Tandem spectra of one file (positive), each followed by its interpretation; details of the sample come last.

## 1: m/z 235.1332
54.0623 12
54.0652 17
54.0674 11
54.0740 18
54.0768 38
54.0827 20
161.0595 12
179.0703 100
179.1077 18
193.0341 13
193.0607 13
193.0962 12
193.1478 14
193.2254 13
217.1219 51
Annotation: Ion formula C14H19O3+; adduct and structure open. This scan alone may not settle the call. Elutes at 10.0 min.

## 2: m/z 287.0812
120.1066 9
172.9530 6
177.0673 100 C7H14O3P+
193.0301 9
193.0397 10
193.0694 5
193.1160 9
193.1811 8
193.2010 9
262.8423 7
262.8927 5
270.2387 11
Annotation: Likely formula C9H20O6P2 ([M+H]+, ion C9H21O6P2+). This scan alone may not settle the call. (p = 0.71). Elutes at 10.7 min.
Ranked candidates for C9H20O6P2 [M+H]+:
- CCC1(COP(C)(=O)OC)COP(C)(=O)OC1 0.27
- other 0.73

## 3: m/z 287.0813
70.9213 9
143.0355 8
177.0674 100 C7H14O3P+
192.9795 13
192.9995 8
193.0255 10
193.0556 13
193.1498 8
193.1776 9
193.1933 9
193.2261 10
262.8355 8
270.2330 8
Annotation: Tentative composition C9H21O6P2+. This scan alone may not settle the call. (p = 0.73). Elutes at 11.6 min.
Ranked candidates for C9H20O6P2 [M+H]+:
- CCC1(COP(C)(=O)OC)COP(C)(=O)OC1 0.27
- other 0.73

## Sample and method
Sample origin: Homo sapiens
Acquired on: LTQ Orbitrap
Sample: treatment: bilberry (Vaccinium myrtillus) supplement; material: urine; time: 48 h; method: positive ionization, DDA, LTQ Orbitrap
Project: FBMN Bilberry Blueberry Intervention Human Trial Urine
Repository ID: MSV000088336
